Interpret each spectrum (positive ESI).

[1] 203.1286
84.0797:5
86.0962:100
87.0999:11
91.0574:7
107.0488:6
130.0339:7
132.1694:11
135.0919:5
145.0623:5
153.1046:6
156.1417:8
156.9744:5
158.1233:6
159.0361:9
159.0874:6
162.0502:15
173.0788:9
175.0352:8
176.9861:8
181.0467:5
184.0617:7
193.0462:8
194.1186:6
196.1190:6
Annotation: By mass alone: 135.0919 C8H11N2+. Formula: undetermined. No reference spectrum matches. Retention time: 0.5 min.

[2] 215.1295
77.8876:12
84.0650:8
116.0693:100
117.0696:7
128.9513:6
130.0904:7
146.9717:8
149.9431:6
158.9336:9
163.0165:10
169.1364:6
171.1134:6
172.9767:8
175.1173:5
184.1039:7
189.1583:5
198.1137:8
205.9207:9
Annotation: Formula: undetermined. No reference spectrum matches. Retention time: 0.6 min.

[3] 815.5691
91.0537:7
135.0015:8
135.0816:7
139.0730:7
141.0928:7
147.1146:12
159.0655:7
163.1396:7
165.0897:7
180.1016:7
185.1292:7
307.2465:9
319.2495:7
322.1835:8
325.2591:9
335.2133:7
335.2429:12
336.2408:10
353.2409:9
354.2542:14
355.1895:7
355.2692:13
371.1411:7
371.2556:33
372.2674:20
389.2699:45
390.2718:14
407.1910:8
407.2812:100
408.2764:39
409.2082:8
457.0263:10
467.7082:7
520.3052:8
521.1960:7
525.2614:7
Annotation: By mass alone: 159.0655 C7H11O4+, 91.0537 C7H7+. Formula: undetermined. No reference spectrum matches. Retention time: 4.1 min.

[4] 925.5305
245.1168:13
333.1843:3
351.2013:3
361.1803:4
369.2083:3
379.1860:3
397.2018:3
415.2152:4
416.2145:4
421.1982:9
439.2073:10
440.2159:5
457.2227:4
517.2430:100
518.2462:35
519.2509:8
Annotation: Tentative composition C47H77N2O16+. Another ion of the same compound would help confirm this. Retention time: 4.3 min.
Peaks: 517.2430 C28H37O9+ | 457.2227 C26H33O7+ | 439.2073 C21H31N2O8+ | 421.1982 C21H29N2O7+ | 245.1168 C15H17O3+

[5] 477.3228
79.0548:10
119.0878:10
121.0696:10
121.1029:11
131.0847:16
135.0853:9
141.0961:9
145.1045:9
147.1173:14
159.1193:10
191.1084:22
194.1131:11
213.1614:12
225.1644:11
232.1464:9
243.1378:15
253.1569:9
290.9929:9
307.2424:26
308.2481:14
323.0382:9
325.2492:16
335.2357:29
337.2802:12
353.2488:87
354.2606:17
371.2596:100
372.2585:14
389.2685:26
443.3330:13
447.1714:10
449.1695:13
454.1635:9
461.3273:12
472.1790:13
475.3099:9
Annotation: By mass alone: 147.1173 C11H15+, 79.0548 C6H7+. Formula: undetermined. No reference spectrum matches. Retention time: 5.6 min.

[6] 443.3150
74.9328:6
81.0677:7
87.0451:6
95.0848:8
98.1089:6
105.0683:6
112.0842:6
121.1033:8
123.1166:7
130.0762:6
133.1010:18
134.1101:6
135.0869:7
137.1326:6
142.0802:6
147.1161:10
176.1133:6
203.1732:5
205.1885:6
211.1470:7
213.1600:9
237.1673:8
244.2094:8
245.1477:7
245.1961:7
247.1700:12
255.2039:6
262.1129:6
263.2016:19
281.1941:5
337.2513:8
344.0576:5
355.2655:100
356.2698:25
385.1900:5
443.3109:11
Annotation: Tentative composition C28H43O4+. Retention time: 5.8 min.

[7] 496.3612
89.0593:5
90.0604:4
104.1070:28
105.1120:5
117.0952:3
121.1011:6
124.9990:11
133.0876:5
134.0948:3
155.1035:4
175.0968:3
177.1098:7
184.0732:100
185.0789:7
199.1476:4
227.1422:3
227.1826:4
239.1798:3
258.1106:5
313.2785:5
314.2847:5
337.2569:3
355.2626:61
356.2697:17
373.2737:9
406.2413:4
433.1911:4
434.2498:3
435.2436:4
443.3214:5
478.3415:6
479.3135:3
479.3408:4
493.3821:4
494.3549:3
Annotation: By mass alone: 121.1011 C9H13+, 104.1070 C5H14NO+, 89.0593 C4H9O2+. Formula: undetermined. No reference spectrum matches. Retention time: 5.8 min.

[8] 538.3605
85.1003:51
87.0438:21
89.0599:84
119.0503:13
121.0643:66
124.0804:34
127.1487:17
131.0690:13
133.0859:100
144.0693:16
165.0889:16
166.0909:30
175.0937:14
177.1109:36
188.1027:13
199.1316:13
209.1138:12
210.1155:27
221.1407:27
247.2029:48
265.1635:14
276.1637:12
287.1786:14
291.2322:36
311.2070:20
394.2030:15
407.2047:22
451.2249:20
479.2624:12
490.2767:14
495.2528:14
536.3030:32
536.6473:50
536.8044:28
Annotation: Tentative composition C27H48N5O6+. This spectrum alone may not be enough to confirm it. Retention time: 6.2 min.
Peaks: 407.2047 C20H29N3O6+• | 311.2070 C15H27N4O3+ | 291.2322 C19H31O2+ | 287.1786 C22H23+ | 210.1155 C14H14N2+• | 209.1138 C7H17N2O5+ | 188.1027 C7H14N3O3+ | 165.0889 C8H11N3O+• | 127.1487 C9H19+ | 121.0643 C8H9O+ | 87.0438 C4H7O2+ | 85.1003 C6H13+

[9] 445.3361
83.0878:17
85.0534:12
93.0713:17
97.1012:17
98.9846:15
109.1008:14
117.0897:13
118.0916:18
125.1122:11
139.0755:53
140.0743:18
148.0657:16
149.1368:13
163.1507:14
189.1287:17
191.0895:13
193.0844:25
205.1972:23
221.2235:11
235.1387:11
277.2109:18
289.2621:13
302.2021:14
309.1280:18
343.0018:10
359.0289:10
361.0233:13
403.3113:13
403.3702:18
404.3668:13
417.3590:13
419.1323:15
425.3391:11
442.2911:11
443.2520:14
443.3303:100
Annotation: By mass alone: 139.0755 C8H11O2+, 109.1008 C8H13+, 97.1012 C7H13+. Formula: undetermined. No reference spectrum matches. Retention time: 9.0 min.

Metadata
Organism: Homo sapiens
Mass spectrometer: maXis impact HD
Extract: 90% ethanol-water
Method: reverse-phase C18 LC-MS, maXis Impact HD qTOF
Material: stool (fecal swab)
Data set: American Gut Phase 1 - Metabolomics
Keywords: human, stool, fecal, metabolome
Repository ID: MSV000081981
